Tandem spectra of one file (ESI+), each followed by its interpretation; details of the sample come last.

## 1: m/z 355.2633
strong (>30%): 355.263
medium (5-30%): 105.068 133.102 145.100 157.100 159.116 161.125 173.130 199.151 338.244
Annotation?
Ion formula C24H35O2+; adduct and structure open. It comes off at 5.4 min.

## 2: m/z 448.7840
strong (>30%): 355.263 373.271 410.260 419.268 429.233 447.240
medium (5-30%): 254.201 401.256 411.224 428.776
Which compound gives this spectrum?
Neutral losses: HF to 428.776. It comes off at 5.2 min.

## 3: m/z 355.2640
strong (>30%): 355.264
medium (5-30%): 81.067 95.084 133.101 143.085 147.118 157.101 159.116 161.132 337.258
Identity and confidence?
Ion formula C24H35O2+; adduct and structure open. It comes off at 5.4 min.

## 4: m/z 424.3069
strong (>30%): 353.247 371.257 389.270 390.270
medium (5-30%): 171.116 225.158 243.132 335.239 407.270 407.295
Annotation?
Ion C24H42NO5+, likely [M+NH4]+ of C24H38O5; structure open. It comes off at 5.3 min.

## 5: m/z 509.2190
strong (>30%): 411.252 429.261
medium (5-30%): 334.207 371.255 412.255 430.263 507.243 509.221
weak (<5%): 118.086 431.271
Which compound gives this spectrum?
Ion formula C24H38NaO8S+; adduct and structure open. A better scan would help confirm this. It comes off at 4.8 min.

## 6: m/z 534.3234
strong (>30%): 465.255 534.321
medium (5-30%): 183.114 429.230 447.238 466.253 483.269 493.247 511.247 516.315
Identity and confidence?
No annotation. It comes off at 5.3 min.

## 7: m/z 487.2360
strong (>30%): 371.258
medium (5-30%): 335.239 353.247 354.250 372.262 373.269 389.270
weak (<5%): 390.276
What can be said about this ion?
Ion formula probably C24H39O8S+. A better scan would help confirm this. It comes off at 4.8 min.

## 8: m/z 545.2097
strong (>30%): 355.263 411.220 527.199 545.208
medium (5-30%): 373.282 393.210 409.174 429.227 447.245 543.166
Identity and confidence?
Neutral losses: H2O to 527.199. It comes off at 4.9 min.

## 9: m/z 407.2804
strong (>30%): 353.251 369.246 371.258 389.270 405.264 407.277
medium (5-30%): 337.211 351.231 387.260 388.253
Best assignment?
Ion C24H39O5+, likely [M+H]+ of C24H38O5; structure open. It comes off at 5.1 min.

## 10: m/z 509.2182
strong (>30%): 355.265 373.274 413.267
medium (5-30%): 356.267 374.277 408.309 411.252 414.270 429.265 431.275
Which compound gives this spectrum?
Ion formula C24H38NaO8S+; adduct and structure open. A better scan would help confirm this. It comes off at 4.8 min.

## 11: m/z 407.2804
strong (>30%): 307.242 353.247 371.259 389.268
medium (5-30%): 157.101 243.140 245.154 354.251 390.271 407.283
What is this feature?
Likely 3-alpha-7-beta-12-keto, CC(CCC(=O)O)C1CCC2C3C(O)CC4CC(O)CCC4(C)C3CC(=O)C12C or a close isomer (C24H38O5, [M+H]+). A better scan would help confirm this. Confidence 0.81. It comes off at 5.3 min.
Annotated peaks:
  m/z 157.101 C12H13+
  m/z 307.242 C23H31+
  m/z 353.247 C24H33O2+ (loss of 3 H2O)
  m/z 371.259 C24H35O3+ (loss of 2 H2O)
  m/z 389.268 C24H37O4+ (loss of H2O)
  m/z 407.283 C24H39O5+ precursor
Possible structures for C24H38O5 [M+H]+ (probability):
  0.35 3-alpha-7-beta-12-keto, CC(CCC(=O)O)C1CCC2C3C(O)CC4CC(O)CCC4(C)C3CC(=O)C12C
  0.10 3alpha,9alpha-Dihydroxy-11-oxo-5beta-cholan-24-oic Acid, CC(CCC(=O)O)C1CCC2C3CCC4CC(O)CCC4(C)C3(O)C(=O)CC12C
  0.09 3alpha,12beta-Dihydroxy-11-oxo-5beta-cholan-24-oic Acid, CC(CCC(=O)O)C1CCC2C3CCC4CC(O)CCC4(C)C3C(=O)C(O)C12C
  0.06 CC(CCC(=O)O)C1CCC2C3C(O)CC4CC(O)CCC4(C)C3C(=O)CC12C
  0.04 CC(CCC(=O)O)C1CC(=O)C2C3CCC4CC(O)CCC4(C)C3CC(O)C12C
  0.36 none of these

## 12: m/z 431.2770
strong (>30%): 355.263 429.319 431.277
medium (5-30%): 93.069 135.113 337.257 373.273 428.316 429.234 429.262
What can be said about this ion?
Ion formula probably C24H40NaO5+. It comes off at 5.3 min.

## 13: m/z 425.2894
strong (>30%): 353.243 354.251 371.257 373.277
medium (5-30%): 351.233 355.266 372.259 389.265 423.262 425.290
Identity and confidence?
Ion formula C24H41O6+; adduct and structure open. It comes off at 5.0 min.

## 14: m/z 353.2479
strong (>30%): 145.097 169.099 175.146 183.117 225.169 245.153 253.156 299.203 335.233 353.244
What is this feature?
Fragments with one fitting formula: 145.097 C6H13N2O2+. It comes off at 5.3 min.

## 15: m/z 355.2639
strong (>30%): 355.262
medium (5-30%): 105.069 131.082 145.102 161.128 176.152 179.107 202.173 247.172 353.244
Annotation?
Ion formula C24H35O2+; adduct and structure open. A better scan would help confirm this. It comes off at 5.0 min.

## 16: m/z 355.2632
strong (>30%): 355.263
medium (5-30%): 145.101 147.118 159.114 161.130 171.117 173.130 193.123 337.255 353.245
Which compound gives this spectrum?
Ion formula C24H35O2+; adduct and structure open. It comes off at 5.3 min.

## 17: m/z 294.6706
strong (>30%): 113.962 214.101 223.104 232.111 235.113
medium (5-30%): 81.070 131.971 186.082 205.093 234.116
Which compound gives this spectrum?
Fragments with one fitting formula: 81.070 C6H9+. It comes off at 5.1 min.

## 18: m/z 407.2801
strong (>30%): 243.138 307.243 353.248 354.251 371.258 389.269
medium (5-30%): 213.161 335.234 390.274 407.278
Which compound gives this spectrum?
Ion formula C24H39O5+; adduct and structure open. A better scan would help confirm this. It comes off at 5.3 min.

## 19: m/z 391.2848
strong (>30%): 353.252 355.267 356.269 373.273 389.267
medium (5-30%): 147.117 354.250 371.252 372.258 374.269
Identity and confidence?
Ion formula C24H39O4+; adduct and structure open. A better scan would help confirm this. It comes off at 5.0 min.

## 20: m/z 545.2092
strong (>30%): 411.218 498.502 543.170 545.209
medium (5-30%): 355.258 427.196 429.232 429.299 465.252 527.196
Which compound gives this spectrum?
Neutral losses: H2O to 527.196, SO3 to 465.252. It comes off at 4.9 min.

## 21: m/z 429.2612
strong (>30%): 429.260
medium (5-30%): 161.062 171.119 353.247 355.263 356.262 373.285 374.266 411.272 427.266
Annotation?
Ion formula probably C24H38NaO5+. It comes off at 5.3 min.

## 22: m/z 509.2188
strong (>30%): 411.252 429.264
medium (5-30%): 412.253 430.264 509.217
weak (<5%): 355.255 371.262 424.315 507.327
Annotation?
Ion formula C24H38NaO8S+; adduct and structure open. A better scan would help confirm this. It comes off at 4.7 min.

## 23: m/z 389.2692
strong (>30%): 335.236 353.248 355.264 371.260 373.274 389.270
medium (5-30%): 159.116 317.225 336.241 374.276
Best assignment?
Neutral losses: 2 H2O to 353.248, 3 H2O to 335.236. Fragments with one fitting formula: 159.116 C12H15+. It comes off at 5.3 min.

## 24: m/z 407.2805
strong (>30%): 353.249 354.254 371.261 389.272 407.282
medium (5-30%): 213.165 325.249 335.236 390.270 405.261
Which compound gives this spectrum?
No annotation. It comes off at 5.3 min.

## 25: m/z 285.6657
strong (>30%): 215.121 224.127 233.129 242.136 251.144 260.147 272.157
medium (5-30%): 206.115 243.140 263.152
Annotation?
Unknown. It comes off at 5.1 min.

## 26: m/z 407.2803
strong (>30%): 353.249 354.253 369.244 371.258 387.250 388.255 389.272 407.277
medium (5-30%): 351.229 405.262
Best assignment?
Ion formula C24H39O5+; adduct and structure open. A better scan would help confirm this. It comes off at 4.9 min.

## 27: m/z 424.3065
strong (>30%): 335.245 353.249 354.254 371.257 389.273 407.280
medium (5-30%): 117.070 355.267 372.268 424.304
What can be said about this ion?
Ion formula probably C24H42NO5+. It comes off at 5.3 min.

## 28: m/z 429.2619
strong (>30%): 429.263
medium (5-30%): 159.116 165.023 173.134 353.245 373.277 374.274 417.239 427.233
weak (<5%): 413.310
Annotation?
Fragments with one fitting formula: 159.116 C12H15+. It comes off at 5.3 min.

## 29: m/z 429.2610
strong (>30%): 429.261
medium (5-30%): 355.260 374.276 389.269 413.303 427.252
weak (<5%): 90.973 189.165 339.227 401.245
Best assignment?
Ion formula probably C24H38NaO5+. A better scan would help confirm this. It comes off at 5.3 min.

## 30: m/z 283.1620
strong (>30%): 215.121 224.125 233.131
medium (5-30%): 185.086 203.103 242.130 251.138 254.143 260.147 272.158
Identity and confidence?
Ion formula probably C12H24N2NaO4+. A better scan would help confirm this. Some main peaks are unassigned, so the spectrum may be mixed. It comes off at 5.4 min.

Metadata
Species: Mus musculus
Acquired on: maXis
Material: feces
Treatment: high-fat diet
Extract: ethanol-water (9:1)
Method: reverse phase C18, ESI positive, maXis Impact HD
Genotype: Iga knockout
Time: 6 months
Health: NASH, obesity, no IgA
Antibiotics: none
Strain: C57Bl/6
Project: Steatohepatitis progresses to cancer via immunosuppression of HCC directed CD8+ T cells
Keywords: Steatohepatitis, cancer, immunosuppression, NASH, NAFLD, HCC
